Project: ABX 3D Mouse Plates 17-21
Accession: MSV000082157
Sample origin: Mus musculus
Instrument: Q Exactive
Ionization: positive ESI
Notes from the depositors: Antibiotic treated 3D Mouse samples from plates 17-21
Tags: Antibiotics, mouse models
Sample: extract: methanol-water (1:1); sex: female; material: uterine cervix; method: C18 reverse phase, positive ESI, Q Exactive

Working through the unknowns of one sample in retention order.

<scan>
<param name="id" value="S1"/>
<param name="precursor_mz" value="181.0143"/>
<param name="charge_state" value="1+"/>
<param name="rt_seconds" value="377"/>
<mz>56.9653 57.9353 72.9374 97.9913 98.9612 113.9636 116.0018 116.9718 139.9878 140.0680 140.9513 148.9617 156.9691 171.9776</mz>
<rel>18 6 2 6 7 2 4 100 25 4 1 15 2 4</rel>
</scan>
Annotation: Likely inorganic or metal-containing ion. Estimated probability 0.80.

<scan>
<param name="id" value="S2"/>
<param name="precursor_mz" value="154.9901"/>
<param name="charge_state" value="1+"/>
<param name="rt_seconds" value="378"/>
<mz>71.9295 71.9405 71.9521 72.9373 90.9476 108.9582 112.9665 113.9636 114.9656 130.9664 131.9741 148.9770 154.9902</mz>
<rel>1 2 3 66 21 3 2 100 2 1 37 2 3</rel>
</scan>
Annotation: Likely inorganic or metal-containing ion. Estimated probability 0.80.

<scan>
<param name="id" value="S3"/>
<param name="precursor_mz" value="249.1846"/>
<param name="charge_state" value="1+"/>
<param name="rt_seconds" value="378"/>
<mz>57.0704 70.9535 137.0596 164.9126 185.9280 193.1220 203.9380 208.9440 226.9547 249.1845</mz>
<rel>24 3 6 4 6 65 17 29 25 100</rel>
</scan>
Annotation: [M+H]+ of C16H24O2, probably 3',5'-Bis(tert-butyl)-4'-hydroxyacetophenone, CC(=O)c1cc(C(C)(C)C)c(O)c(C(C)(C)C)c1. Estimated probability 0.72.
Fragment ions: 57.0704 C4H9+ from *C(C)(C)C; 137.0596 C8H9O2+ (loss of C8H16); 193.1220 C12H17O2+ from *c1cc(C(C)=O)cc(C(C)(C)C)c1O; 249.1845 C16H25O2+ precursor
Chance of each structure for C16H24O2 [M+H]+: 3',5'-Bis(tert-butyl)-4'-hydroxyacetophenone, CC(=O)c1cc(C(C)(C)C)c(O)c(C(C)(C)C)c1 0.72; something else 0.28

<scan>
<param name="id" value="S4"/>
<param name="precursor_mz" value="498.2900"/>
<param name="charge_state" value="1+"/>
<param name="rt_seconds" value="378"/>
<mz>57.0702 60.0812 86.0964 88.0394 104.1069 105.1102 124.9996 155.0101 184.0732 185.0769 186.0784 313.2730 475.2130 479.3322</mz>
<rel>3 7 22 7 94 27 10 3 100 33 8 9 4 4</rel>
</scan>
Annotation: No confident formula. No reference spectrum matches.

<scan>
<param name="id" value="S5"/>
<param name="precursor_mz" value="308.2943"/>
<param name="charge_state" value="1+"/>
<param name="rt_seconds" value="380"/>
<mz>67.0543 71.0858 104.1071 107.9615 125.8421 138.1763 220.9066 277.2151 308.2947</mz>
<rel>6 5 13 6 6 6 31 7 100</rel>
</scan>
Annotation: Best ion formula, uncertain: C20H38NO+.

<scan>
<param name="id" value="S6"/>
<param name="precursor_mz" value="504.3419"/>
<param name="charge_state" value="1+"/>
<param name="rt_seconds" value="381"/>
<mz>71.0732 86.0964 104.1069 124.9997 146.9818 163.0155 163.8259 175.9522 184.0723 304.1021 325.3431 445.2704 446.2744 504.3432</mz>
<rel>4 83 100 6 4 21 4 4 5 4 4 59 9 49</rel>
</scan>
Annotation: A weak lead: LPC O-16:0, C24H52NO6P, [M+Na]+. Estimated probability 0.62.
Fragment ions: 86.0964 C5H12N+; 104.1069 C5H14NO+; 504.3432 C24H52NNaO6P+ precursor

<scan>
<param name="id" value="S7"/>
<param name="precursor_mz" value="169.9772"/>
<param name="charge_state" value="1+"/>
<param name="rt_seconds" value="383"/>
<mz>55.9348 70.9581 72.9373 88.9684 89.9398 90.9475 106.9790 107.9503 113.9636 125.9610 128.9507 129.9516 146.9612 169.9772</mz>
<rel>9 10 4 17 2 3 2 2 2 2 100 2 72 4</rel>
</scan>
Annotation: Likely inorganic or metal-containing ion. Estimated probability 0.80.

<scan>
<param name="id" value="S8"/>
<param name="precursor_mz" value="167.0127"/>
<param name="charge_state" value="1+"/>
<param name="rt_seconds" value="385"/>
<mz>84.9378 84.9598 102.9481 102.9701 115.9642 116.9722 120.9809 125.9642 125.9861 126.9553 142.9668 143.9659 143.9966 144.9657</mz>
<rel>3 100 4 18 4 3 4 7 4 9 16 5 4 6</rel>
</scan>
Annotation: Likely inorganic or metal-containing ion. Estimated probability 0.80.

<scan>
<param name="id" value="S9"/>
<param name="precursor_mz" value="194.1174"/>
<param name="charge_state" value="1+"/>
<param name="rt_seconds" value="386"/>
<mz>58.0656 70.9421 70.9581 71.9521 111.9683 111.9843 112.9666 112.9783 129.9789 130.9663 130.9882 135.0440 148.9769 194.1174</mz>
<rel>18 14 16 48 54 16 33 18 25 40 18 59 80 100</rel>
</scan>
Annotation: Composition C11H16NO2+; not identified further. Some main peaks are unassigned, so the spectrum may be mixed.

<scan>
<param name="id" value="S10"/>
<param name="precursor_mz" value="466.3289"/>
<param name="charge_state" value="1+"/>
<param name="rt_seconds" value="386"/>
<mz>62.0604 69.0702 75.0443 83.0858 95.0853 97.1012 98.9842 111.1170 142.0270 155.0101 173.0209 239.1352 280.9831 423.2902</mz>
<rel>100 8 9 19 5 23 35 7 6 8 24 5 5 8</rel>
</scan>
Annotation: Likely formula C23H48NO6P ([M+H]+, ion C23H49NO6P+). Likely class: Glycerophospholipids. Estimated probability 0.98.
Fragment ions: 62.0604 C2H8NO+; 69.0702 C5H9+; 75.0443 C3H7O2+; 83.0858 C6H11+; 95.0853 C7H11+; 97.1012 C7H13+; 98.9842 H4O4P+; 111.1170 C8H15+; 142.0270 C2H9NO4P+; 155.0101 C3H8O5P+; 173.0209 C3H10O6P+

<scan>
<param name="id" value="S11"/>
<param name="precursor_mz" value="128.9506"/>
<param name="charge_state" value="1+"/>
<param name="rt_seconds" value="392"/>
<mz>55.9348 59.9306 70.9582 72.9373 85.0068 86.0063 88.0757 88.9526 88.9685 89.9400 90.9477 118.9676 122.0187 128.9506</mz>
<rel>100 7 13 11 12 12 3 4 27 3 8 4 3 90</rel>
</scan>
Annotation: Likely inorganic or metal-containing ion. Estimated probability 0.80.

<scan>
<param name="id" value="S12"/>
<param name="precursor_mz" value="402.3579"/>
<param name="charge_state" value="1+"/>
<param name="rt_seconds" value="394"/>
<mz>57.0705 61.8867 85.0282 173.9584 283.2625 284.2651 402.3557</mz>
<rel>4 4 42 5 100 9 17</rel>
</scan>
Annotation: Best ion formula, uncertain: C23H48NO4+. Estimated probability 0.63.
Fragment ions: 57.0705 C4H9+; 85.0282 C4H5O2+; 283.2625 C18H35O2+ (loss of C5H13NO2); 402.3557 C23H48NO4+ precursor

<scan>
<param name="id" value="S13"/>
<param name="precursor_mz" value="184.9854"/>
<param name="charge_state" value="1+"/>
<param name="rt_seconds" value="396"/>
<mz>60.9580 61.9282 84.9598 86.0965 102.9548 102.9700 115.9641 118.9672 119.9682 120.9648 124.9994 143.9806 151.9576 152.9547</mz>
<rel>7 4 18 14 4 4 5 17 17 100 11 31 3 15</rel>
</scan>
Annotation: Likely inorganic or metal-containing ion. Estimated probability 0.80.

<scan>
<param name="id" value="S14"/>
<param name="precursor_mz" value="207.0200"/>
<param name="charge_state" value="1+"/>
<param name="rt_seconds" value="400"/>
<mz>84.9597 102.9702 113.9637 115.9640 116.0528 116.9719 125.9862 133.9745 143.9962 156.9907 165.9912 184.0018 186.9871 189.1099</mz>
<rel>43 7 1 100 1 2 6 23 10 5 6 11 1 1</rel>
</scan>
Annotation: Likely inorganic or metal-containing ion. Estimated probability 0.80.

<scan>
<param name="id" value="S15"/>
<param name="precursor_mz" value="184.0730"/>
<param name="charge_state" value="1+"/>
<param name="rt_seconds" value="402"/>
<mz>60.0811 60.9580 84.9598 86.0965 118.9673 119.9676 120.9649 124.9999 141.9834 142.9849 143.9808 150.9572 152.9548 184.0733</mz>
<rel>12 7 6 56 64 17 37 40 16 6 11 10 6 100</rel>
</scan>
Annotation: Composition C5H15NO4P+; not identified further.
